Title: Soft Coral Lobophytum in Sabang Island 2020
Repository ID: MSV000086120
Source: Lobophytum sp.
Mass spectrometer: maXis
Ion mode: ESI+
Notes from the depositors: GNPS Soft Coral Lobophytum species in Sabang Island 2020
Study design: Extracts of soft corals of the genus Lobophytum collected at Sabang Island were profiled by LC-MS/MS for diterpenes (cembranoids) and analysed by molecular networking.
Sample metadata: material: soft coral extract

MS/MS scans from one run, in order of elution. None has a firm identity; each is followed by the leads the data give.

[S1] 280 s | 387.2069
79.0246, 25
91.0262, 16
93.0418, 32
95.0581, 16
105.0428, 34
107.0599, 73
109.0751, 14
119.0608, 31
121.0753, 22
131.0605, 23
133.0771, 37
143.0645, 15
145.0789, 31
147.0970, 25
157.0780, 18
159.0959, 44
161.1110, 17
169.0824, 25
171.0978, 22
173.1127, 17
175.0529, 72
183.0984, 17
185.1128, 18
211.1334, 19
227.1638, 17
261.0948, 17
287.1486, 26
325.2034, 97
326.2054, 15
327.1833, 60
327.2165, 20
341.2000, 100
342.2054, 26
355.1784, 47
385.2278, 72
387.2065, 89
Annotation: Losses from the precursor: CH2O2 to 341.2000. Small ions: 119.0608 C7H7N2+.

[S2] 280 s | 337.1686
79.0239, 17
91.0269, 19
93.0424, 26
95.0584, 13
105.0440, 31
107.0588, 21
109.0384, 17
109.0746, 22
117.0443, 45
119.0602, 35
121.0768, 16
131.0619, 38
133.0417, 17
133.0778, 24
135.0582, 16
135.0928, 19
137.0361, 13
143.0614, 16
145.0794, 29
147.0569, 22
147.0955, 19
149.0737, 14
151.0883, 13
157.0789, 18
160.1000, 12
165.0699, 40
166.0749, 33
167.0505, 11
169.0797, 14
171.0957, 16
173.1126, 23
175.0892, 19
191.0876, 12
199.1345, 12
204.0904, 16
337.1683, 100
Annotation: Small ions: 119.0602 C7H7N2+, 117.0443 C7H5N2+.

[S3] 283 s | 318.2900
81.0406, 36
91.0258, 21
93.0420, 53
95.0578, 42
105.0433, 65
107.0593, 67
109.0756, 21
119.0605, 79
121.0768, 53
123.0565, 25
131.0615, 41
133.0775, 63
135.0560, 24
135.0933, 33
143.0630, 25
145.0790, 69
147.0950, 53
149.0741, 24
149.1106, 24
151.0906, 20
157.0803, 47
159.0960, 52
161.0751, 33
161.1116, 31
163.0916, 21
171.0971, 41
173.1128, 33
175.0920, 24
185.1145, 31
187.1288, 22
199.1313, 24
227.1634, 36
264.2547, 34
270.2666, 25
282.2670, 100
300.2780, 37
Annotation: Losses from the precursor: H2O to 300.2780. Small ions: 119.0605 C7H7N2+, 109.0756 C6H9N2+.

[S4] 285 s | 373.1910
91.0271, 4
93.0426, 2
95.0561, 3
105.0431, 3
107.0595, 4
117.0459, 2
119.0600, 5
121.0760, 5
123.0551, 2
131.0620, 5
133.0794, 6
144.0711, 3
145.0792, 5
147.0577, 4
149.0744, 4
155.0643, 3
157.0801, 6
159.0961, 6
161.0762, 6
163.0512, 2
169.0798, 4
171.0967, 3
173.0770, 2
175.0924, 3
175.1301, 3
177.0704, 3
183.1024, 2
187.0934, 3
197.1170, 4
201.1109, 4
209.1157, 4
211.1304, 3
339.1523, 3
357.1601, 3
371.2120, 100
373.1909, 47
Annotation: Small ions: 119.0600 C7H7N2+.

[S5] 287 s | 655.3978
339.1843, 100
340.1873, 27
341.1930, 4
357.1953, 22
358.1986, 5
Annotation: Composition C40H56NaO6+; not identified further. Some main peaks are unassigned, so the spectrum may be mixed.

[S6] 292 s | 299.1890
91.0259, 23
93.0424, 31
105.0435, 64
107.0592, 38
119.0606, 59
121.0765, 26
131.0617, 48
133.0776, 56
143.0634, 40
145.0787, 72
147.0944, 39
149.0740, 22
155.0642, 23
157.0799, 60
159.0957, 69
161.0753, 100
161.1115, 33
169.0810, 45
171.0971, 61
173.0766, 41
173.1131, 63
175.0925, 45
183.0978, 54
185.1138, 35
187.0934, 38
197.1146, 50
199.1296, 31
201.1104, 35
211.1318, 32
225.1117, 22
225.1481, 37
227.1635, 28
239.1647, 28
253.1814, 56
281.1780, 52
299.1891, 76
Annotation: Losses from the precursor: H2O to 281.1780.

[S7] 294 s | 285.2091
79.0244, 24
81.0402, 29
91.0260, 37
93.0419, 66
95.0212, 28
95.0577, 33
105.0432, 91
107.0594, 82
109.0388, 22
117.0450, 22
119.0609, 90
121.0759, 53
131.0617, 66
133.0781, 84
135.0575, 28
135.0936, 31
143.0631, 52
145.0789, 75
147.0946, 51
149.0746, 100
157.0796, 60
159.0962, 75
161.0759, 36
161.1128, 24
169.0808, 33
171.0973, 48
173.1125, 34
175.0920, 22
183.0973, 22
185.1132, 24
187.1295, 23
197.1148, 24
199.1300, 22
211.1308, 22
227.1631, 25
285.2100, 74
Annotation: Small ions: 117.0450 C7H5N2+.

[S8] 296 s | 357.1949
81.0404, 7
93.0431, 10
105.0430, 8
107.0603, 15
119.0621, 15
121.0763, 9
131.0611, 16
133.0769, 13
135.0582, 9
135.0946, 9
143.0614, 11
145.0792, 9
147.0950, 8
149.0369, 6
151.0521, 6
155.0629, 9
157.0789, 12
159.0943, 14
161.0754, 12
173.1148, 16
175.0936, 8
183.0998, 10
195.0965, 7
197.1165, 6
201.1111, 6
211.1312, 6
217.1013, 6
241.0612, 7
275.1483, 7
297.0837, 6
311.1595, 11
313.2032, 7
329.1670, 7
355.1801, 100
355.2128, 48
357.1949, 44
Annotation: Small ions: 107.0603 C6H7N2+.

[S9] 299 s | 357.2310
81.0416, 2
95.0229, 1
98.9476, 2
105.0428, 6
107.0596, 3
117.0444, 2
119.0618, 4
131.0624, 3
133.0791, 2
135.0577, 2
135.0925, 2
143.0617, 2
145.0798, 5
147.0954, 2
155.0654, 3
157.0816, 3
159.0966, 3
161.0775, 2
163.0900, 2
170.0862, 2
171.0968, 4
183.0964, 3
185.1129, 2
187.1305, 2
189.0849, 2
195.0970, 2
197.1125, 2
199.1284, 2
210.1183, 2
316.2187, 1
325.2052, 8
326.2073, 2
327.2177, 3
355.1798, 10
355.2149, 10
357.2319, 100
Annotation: Losses from the precursor: CH4O to 325.2052. Small ions: 117.0444 C7H5N2+.

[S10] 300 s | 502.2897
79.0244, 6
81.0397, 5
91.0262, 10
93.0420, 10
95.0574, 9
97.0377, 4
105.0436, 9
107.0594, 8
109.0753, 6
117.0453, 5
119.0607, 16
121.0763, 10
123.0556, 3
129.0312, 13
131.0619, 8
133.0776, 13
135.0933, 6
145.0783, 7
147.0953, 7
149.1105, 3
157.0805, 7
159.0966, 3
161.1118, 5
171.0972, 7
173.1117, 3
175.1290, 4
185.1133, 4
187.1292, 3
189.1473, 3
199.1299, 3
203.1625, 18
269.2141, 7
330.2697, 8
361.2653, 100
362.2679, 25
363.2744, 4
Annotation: Small ions: 119.0607 C7H7N2+.

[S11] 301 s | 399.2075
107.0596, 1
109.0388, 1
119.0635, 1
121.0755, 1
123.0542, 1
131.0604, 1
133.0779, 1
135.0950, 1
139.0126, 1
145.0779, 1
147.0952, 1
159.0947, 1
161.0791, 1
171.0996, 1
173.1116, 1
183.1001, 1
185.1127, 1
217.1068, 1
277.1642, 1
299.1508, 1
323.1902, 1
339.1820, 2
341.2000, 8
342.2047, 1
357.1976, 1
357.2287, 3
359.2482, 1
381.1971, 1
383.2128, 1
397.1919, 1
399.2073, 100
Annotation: No confident match or formula.

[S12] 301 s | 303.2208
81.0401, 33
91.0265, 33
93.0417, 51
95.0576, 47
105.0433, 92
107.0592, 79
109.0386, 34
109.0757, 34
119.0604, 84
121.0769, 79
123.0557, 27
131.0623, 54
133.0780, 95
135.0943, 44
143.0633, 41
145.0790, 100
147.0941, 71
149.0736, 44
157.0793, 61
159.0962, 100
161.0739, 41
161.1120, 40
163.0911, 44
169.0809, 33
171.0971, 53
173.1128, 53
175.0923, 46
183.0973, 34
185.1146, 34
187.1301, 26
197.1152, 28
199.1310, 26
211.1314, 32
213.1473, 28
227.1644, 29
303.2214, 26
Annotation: Not annotated.

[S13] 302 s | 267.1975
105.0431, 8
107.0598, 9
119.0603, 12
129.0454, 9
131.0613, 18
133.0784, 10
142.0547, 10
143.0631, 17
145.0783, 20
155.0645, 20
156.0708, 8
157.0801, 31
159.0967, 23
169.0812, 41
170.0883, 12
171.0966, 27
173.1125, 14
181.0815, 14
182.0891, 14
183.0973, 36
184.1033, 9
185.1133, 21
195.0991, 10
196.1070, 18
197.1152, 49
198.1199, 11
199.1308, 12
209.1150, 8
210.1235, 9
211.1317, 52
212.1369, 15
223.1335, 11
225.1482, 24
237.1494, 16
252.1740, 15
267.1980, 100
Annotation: Unknown.

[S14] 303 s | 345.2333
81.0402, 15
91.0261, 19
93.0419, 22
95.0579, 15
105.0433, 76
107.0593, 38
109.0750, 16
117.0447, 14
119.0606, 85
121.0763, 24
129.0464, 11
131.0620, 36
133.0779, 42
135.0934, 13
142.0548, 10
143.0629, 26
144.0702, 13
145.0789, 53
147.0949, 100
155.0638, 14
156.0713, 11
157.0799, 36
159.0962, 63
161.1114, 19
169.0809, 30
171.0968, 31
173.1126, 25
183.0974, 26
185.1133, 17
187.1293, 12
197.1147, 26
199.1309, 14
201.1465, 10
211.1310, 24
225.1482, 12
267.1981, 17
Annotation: Small ions: 119.0606 C7H7N2+, 117.0447 C7H5N2+.

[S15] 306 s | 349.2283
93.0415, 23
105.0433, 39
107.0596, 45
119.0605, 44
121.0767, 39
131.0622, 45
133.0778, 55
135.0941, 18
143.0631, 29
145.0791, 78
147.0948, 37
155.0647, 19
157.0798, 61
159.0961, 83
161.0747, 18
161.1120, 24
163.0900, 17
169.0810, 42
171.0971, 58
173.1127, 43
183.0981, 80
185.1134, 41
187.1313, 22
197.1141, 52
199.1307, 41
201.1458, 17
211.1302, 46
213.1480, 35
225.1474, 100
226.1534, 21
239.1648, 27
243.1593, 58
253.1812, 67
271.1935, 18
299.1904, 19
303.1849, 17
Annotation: Losses from the precursor: C2H6O to 303.1849. Small ions: 119.0605 C7H7N2+.

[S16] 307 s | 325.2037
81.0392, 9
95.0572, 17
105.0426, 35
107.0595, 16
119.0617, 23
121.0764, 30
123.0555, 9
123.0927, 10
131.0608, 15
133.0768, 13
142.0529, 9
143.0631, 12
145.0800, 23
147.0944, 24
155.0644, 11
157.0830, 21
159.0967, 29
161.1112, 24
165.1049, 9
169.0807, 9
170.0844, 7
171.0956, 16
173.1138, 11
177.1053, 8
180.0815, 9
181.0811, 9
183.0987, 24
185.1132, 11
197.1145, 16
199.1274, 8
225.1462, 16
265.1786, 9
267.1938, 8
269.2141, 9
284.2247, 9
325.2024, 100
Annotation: Small ions: 123.0555 C6H7N2O+.
